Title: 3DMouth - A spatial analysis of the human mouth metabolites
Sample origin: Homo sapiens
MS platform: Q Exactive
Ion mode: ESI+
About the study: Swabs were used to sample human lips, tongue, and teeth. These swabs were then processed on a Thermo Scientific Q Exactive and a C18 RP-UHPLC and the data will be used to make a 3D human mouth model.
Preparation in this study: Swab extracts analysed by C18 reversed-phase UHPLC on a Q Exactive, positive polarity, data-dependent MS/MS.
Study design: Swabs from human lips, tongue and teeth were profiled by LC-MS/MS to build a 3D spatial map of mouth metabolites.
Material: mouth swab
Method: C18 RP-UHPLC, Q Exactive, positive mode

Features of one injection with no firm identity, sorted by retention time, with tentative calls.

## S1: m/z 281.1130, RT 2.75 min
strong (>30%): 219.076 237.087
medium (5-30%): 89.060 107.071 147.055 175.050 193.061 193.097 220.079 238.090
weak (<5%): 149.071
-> Candidate ion formulas, none certain: C13H17N2O5+ (80% of fragment height). Top candidate: [M+H]+ of C13H16N2O5. If C13H17N2O5+: assigned ions: 237.087 C11H13N2O4+, 219.076 C11H11N2O3+, 193.097 C10H13N2O2+, 193.061 C9H9N2O3+, 175.050 C9H7N2O2+, 149.071 C8H9N2O+, 147.055 C8H7N2O+, 107.071 C4H11O3+, 89.060 C4H9O2+. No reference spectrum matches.

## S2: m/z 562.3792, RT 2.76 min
strong (>30%): 89.060 [C4H9O2+] 103.076 [C5H11O2+] 107.071 [C4H11O3+] 133.086 147.101 [C7H15O3+] 219.076 220.080 237.087 238.090 281.113 282.116
medium (5-30%): 87.045 [C4H7O2+] 90.063 108.074 175.050 177.112 [C8H17O4+] 193.061 193.097 194.100 221.082 239.092 283.118 517.320 [C23H49O12+ loss of C2H7N] 562.379 [C25H56NO12+ (precursor)]
weak (<5%): 104.079
-> Ion formula probably C25H56NO12+. The call may need more than this one scan.

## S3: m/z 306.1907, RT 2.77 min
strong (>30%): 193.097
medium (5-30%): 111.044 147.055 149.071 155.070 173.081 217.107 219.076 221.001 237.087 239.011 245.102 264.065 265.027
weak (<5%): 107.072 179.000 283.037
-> Ion formula probably C14H28NO6+. A better scan would help confirm this. Much of the strong signal is not assigned to this ion.
